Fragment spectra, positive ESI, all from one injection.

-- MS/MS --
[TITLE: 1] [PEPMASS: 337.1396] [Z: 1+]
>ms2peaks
189.091(9) [C12H13O2+]
206.117(13) [C12H16NO2+]
217.086(8) [C13H13O3+]
231.101(11) [C14H15O3+]
243.113(9) [C14H15N2O2+ loss of C2H6O4]
273.112(8)
277.119(18) [C14H17N2O4+ loss of C2H4O2]
305.113(8) [C15H17N2O5+ loss of CH4O]
319.130(9)
337.139(100) [C16H21N2O6+ precursor]
Best ion formula, uncertain: C16H21N2O6+. A better scan would help confirm this. Elutes at 255 s.

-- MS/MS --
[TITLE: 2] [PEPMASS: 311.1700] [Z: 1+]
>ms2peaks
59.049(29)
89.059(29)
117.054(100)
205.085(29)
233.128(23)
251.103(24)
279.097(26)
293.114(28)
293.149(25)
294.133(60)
C13H27O8+; most likely C13H26O8 as [M+H]+. No structure assigned. Elutes at 213 s.

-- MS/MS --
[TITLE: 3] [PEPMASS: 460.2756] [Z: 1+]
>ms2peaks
89.059(31) [C4H9O2+ from *CCOCCO]
117.054(100) [C5H9O3+]
133.086(26) [C6H13O3+ from *CCOCCOCCO]
161.081(12) [C7H13O4+]
177.112(9) [C8H17O4+ from *CCOCCOCCOCCO]
407.134(4)
425.144(5)
443.248(18) [C19H39O11+ loss of NH3]
460.272(10) [C19H42NO11+ precursor]
[M+NH4]+ of C19H38O11, probably COC(=O)COCCOCCOCCOCCOCCOCCOCCOCCO. Class: Carboxylic acids and derivatives. Elutes at 254 s.
Ranked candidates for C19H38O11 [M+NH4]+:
COC(=O)COCCOCCOCCOCCOCCOCCOCCOCCO: 0.72
O=C(O)CCOCCOCCOCCOCCOCCOCCOCCOCCO: 0.05
none of these: 0.23

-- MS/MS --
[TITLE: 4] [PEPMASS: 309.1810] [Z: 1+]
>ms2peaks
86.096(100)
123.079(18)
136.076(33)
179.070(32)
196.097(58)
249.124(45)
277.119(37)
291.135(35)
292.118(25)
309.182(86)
By mass alone: 136.076 C8H10NO+, 86.096 C5H12N+. Commonly read as 136.076 (tyrosine immonium), 86.096 (leucine or isoleucine immonium), though other structures fit. Elutes at 218 s.

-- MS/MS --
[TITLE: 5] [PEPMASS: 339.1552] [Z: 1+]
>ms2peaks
201.091(18) [C13H13O2+]
215.106(20) [C14H15O2+]
219.101(19) [C13H15O3+]
233.080(19) [C13H13O4+]
261.124(17) [C14H17N2O3+ loss of C2H6O3]
279.135(17)
289.118(18) [C15H17N2O4+ loss of CH6O2]
307.129(35) [C15H19N2O5+ loss of CH4O]
321.146(24)
339.156(100) [C16H23N2O6+ precursor]
Best ion formula, uncertain: C16H23N2O6+. Elutes at 247 s.

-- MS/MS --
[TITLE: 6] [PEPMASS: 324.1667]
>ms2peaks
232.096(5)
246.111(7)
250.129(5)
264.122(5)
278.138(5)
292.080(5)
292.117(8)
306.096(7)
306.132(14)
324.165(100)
Reads as metal adduct ion. Elutes at 225 s.

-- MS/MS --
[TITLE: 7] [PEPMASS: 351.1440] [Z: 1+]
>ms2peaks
217.086(32) [C13H13O3+]
231.101(34) [C14H15O3+]
245.117(38) [C15H17O3+]
273.112(32) [C16H17O4+ loss of C2H6O3]
291.134(55)
305.102(32) [C16H17O6+ loss of C2H6O]
315.123(32) [C18H19O5+ loss of 2 H2O]
319.129(100)
319.165(49)
333.145(47)
Best ion formula, uncertain: C18H23O7+. Elutes at 239 s.

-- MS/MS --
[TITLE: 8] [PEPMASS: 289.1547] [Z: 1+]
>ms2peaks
173.096(7) [C12H13O+]
175.086(20) [C10H11N2O+]
187.075(7) [C12H11O2+]
201.091(11) [C13H13O2+ loss of C3H8N2O]
215.106(10) [C14H15O2+ loss of C2H6N2O]
229.086(9) [C14H13O3+ loss of C2H8N2]
242.104(7) [C14H14N2O2+•]
243.101(12) [C15H15O3+ loss of CH6N2]
257.128(60) [C15H17N2O2+ loss of CH4O]
289.154(100) [C16H21N2O3+ precursor]
C16H21N2O3+; most likely C16H20N2O3 as [M+H]+. No structure assigned. Elutes at 234 s.
Ranked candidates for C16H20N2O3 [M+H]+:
COC(=O)c1ccc(C)cc1C1=NC(C)(C(C)C)C(=O)N1: 0.06
Imazamethabenz methyl (meta), COC(=O)c1cc(C)ccc1C1=NC(C)(C(C)C)C(=O)N1: 0.04
none of these: 0.90

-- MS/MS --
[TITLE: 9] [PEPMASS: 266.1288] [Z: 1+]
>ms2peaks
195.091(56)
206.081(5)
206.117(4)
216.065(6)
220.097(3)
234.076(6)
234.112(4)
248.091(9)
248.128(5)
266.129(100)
Formula candidates: C16H16N3O+ (31% of fragment height). Elutes at 216 s.

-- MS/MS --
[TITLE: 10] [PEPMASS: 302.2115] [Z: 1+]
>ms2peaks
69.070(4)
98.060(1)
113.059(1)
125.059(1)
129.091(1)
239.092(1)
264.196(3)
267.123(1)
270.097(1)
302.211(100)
By mass alone: 129.091 C7H13O2+, 125.059 C7H9O2+, 113.059 C6H9O2+, 98.060 C5H8NO+, 69.070 C5H9+. Formula candidates: C19H28NO2+ (68% of fragment height). Elutes at 242 s.

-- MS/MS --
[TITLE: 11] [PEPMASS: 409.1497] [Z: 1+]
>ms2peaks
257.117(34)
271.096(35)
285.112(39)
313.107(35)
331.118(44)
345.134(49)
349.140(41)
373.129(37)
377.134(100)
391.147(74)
Precursor loses CH2O2 + H2O to 345.134. Elutes at 253 s.

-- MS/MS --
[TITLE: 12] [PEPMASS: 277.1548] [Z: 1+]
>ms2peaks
70.065(100) [C4H8N+]
86.096(16) [C5H12N+]
175.075(11) [C11H11O2+]
180.102(12) [C10H14NO2+ loss of C5H7NO]
189.091(16) [C12H13O2+ loss of C3H8N2O]
203.107(12) [C13H15O2+ loss of C2H6N2O]
217.086(21) [C13H13O3+ loss of C2H8N2]
217.097(12) [C12H13N2O2+ loss of C3H8O]
231.101(15) [C14H15O3+ loss of CH6N2]
277.155(56) [C15H21N2O3+ precursor]
[M+H]+ of C15H20N2O3; a weak lead is COC(=O)C(Cc1ccccc1)NC(=O)C1CCCN1 or something close to it. Class: Carboxylic acids and derivatives. Elutes at 224 s.
Ranked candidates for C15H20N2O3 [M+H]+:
COC(=O)C(Cc1ccccc1)NC(=O)C1CCCN1: 0.37
none of these: 0.63

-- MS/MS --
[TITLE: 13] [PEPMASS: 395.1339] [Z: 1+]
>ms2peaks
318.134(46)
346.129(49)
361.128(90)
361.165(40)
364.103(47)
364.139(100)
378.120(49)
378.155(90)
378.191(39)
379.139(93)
Best ion formula, uncertain: C19H23O9+. Possibly formed in the source. Elutes at 261 s.

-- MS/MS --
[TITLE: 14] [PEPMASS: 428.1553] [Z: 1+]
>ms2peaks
101.059(94) [C5H9O2+]
347.112(48) [C18H19O7+ loss of CH7NO3]
347.149(39)
365.123(47) [C18H21O8+ loss of CH5NO2]
375.144(44)
393.118(100) [C19H21O9+ loss of H2O + NH3]
393.154(73)
411.128(59) [C19H23O10+ loss of NH3]
411.164(40)
428.153(58) [C19H26NO10+ precursor]
Best ion formula, uncertain: C19H26NO10+. A better scan would help confirm this. Elutes at 236 s.

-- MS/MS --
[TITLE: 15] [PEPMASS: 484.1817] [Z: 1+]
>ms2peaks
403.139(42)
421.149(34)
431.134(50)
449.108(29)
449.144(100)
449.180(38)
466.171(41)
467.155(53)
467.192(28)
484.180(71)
Composition C22H30NO11+; not identified further. Elutes at 255 s.

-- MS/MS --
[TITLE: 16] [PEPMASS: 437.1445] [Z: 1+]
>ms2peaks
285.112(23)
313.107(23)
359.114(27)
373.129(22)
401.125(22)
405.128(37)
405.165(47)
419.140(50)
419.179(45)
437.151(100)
Unknown. Elutes at 261 s.

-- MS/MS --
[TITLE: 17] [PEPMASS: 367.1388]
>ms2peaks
229.086(30) [C14H13O3+]
243.101(37) [C15H15O3+]
303.123(36) [C17H19O5+ loss of CH2O2 + H2O]
307.129(46)
317.114(38)
331.118(31)
335.124(100)
335.160(42)
349.140(71)
350.124(42)
Best ion formula, uncertain: C18H23O8+. This spectrum alone may not be enough to confirm it. Elutes at 223 s.

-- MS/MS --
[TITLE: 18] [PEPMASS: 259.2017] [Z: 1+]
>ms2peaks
69.070(7) [C5H9+]
86.096(100) [C5H12N+]
143.085(6)
146.117(21) [C7H16NO2+]
157.101(6)
171.080(7)
185.096(7)
199.075(9)
199.111(7)
213.091(8)
[M+H]+ of C13H26N2O3; a weak lead is Leu-leu-ome, COC(=O)C(CC(C)C)NC(=O)C(N)CC(C)C or something close to it. Class: Carboxylic acids and derivatives. Elutes at 257 s.

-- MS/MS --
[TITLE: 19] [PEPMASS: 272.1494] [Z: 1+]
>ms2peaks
69.070(42) [C5H9+]
87.044(7) [C4H7O2+]
97.065(11) [C6H9O+]
136.062(33)
144.065(10) [C6H10NO3+]
156.065(62) [C7H10NO3+]
170.081(7) [C8H12NO3+]
183.101(46) [C10H15O3+ loss of C3H7NO2]
212.128(98) [C11H18NO3+ loss of C2H4O2]
272.149(100) [C13H22NO5+ precursor]
C13H22NO5+; most likely C13H21NO5 as [M+H]+. No structure assigned. Class: Carboxylic acids and derivatives. Elutes at 226 s.

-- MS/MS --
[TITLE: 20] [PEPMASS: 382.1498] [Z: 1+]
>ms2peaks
304.118(24) [C16H18NO5+ loss of C2H6O3]
318.134(23) [C17H20NO5+ loss of CH2O2 + H2O]
332.113(21) [C17H18NO6+ loss of CH6O2]
347.112(22) [C18H19O7+ loss of H2O + NH3]
350.123(39) [C17H20NO7+ loss of CH4O]
364.140(43)
364.212(29)
365.123(24)
365.160(21)
382.149(100) [C18H24NO8+ precursor]
Composition C18H24NO8+; not identified further. Elutes at 244 s.

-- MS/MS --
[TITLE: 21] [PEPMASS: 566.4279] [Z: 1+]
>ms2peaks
114.091(7) [C6H12NO+]
209.165(9) [C12H21N2O+]
226.191(3) [C12H24N3O+]
228.159(5) [C12H22NO3+]
322.249(11) [C18H32N3O2+]
339.275(3) [C18H35N4O2+]
435.332(12) [C24H43N4O3+]
453.343(4) [C24H45N4O4+]
548.416(33) [C30H54N5O4+ loss of H2O]
566.427(100) [C30H56N5O5+ precursor]
Tentatively O=C1CCCCCNC(=O)CCCCCNC(=O)CCCCCNC(=O)CCCCCNC(=O)CCCCCN1 (C30H55N5O5, [M+H]+). Elutes at 256 s.
Ranked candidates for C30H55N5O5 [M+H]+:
O=C1CCCCCNC(=O)CCCCCNC(=O)CCCCCNC(=O)CCCCCNC(=O)CCCCCN1: 0.58
none of these: 0.42

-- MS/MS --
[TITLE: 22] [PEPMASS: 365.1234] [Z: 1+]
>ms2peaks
164.070(61)
213.091(47) [C14H13O2+]
217.086(49) [C13H13O3+]
287.091(54) [C16H15O5+ loss of C2H6O3]
319.117(62) [C17H19O6+ loss of CH2O2]
321.181(46)
333.144(100)
347.113(52)
348.144(51)
365.121(94) [C18H21O8+ precursor]
C18H21O8+; most likely C18H20O8 as [M+H]+. No structure assigned. Elutes at 247 s.

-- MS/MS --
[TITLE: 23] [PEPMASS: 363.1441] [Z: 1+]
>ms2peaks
243.101(47) [C15H15O3+]
257.117(58) [C16H17O3+]
271.133(41) [C17H19O3+ loss of C2H4O4]
285.112(45) [C17H17O4+ loss of C2H6O3]
299.128(50) [C18H19O4+ loss of CH2O2 + H2O]
303.122(44) [C17H19O5+ loss of C2H4O2]
317.102(44) [C17H17O6+ loss of C2H6O]
317.138(45) [C18H21O5+ loss of CH2O2]
331.129(100)
345.133(42) [C19H21O6+ loss of H2O]
C19H23O7+; most likely C19H22O7 as [M+H]+. No structure assigned. Elutes at 252 s.

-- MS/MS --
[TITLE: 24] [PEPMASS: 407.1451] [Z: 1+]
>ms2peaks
333.144(10) [C17H21N2O5+ loss of C2H2O3]
343.118(9)
347.123(13) [C17H19N2O6+ loss of C2H4O2]
347.160(11)
357.108(11) [C18H17N2O6+ loss of CH6O2]
375.118(54) [C18H19N2O7+ loss of CH4O]
375.155(16)
389.133(32) [C19H21N2O7+ loss of H2O]
389.169(23)
407.144(100) [C19H23N2O8+ precursor]
C19H23N2O8+; most likely C19H22N2O8 as [M+H]+. No structure assigned. Elutes at 214 s.

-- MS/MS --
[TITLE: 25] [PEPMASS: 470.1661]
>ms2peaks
389.123(48) [C20H21O8+ loss of CH7NO3]
407.134(49) [C20H23O9+ loss of CH5NO2]
417.118(49) [C21H21O9+ loss of 2 H2O + NH3]
417.154(49)
435.129(100) [C21H23O10+ loss of H2O + NH3]
435.165(76)
452.154(35) [C21H26NO10+ loss of H2O]
453.139(72) [C21H25O11+ loss of NH3]
453.175(35)
470.164(76) [C21H28NO11+ precursor]
Best ion formula, uncertain: C21H28NO11+. Elutes at 247 s.

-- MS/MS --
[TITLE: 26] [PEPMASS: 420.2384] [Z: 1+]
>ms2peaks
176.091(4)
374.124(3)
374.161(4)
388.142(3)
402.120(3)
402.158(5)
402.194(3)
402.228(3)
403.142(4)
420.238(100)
Probably not a sample metabolite as such: calcium adduct ion, CaC18H37N4O3Na+. Elutes at 253 s.

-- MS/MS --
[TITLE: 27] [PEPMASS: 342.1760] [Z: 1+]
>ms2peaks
103.039(28) [C4H7O3+]
103.075(8) [C5H11O2+]
117.054(100) [C5H9O3+]
161.081(6) [C7H13O4+]
307.117(5)
325.128(4)
Tentatively COC(=O)COCCOCCOCCOCCOCC(=O)O (C13H24O9, [M+NH4]+). Class: Carboxylic acids and derivatives. Elutes at 220 s.
Ranked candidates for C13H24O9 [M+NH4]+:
COC(=O)COCCOCCOCCOCCOCC(=O)O: 0.57
none of these: 0.43

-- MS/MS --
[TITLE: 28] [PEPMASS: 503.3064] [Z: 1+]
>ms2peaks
87.044(9) [C4H7O2+]
89.059(100) [C4H9O2+ from *CCOCCO]
131.085(6) [C10H11+]
133.086(70) [C6H13O3+ from *CCOCCOCCO]
177.112(22) [C8H17O4+ from *CCOCCOCCOCCO]
251.127(8) [C14H19O4+]
457.156(7)
468.158(7)
485.150(6)
485.188(10)
[M+H]+ of C22H46O12, probably undecaethylene glycol, OCCOCCOCCOCCOCCOCCOCCOCCOCCOCCOCCO. Elutes at 232 s.
Ranked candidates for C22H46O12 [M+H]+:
undecaethylene glycol, OCCOCCOCCOCCOCCOCCOCCOCCOCCOCCOCCO: 0.83
none of these: 0.17

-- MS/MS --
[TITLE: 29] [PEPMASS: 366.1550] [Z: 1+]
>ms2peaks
215.107(20) [C14H15O2+]
243.101(23) [C15H15O3+]
289.119(21)
303.123(23) [C17H19O5+ loss of CH5NO2]
307.129(26)
317.114(34)
335.124(100)
335.161(29)
349.140(55)
350.124(22)
C18H24NO7+; most likely C18H20O7 as [M+NH4]+. No structure assigned. Elutes at 225 s.

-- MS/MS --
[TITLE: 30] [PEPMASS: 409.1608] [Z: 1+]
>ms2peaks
257.080(12) [C15H13O4+]
317.114(10)
345.135(11)
349.139(14) [C17H21N2O6+ loss of C2H4O2]
373.129(13)
377.135(39)
391.148(33) [C19H23N2O7+ loss of H2O]
391.185(14)
392.135(13)
409.160(100) [C19H25N2O8+ precursor]
C19H25N2O8+; most likely C19H24N2O8 as [M+H]+. No structure assigned. Elutes at 240 s.

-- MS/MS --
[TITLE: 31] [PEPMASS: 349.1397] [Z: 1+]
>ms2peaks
188.092(20) [C8H14NO4+]
205.097(10) [C11H13N2O2+]
243.101(12) [C15H15O3+]
289.119(8)
303.123(10)
317.113(16) [C16H17N2O5+ loss of CH4O]
317.150(14)
331.129(11)
331.166(14)
349.139(100) [C17H21N2O6+ precursor]
Best ion formula, uncertain: C17H21N2O6+. A better scan would help confirm this. Elutes at 224 s.

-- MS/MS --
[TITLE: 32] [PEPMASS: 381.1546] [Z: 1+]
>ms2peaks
229.086(41) [C14H13O3+]
243.102(43) [C15H15O3+]
257.117(41) [C16H17O3+]
275.127(37) [C16H19O4+]
285.112(39) [C17H17O4+ loss of C2H8O4]
321.145(38)
335.149(38) [C18H23O6+ loss of CH2O2]
345.133(41) [C19H21O6+ loss of 2 H2O]
349.139(100)
363.154(53)
C19H25O8+; most likely C19H24O8 as [M+H]+. No structure assigned. Elutes at 261 s.

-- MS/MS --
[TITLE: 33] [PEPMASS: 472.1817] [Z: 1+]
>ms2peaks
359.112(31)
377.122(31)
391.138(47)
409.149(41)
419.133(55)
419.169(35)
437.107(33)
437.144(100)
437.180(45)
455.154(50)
Precursor loses NH3 to 455.154, H2O + NH3 to 437.144. Formula candidates: C21H30NO11+ (72% of fragment height). Under C21H30NO11+: peaks explained: 455.154 C21H27O11+, 437.144 C21H25O10+, 419.133 C21H23O9+, 409.149 C20H25O9+, 391.138 C20H23O8+, 377.122 C19H21O8+, 359.112 C19H19O7+. Elutes at 260 s.

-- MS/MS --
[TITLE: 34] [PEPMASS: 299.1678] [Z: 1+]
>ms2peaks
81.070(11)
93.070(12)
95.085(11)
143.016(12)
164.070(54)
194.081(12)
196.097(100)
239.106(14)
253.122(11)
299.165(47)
By mass alone: 95.085 C7H11+, 93.070 C7H9+, 81.070 C6H9+. Elutes at 240 s.

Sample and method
Acquired on: Orbitrap Fusion Lumos
Preparation in this study: Solid-phase extracted (PPL) marine DOM and algal extracts, reversed-phase LC-MS/MS in positive mode on Orbitrap Fusion Lumos.
This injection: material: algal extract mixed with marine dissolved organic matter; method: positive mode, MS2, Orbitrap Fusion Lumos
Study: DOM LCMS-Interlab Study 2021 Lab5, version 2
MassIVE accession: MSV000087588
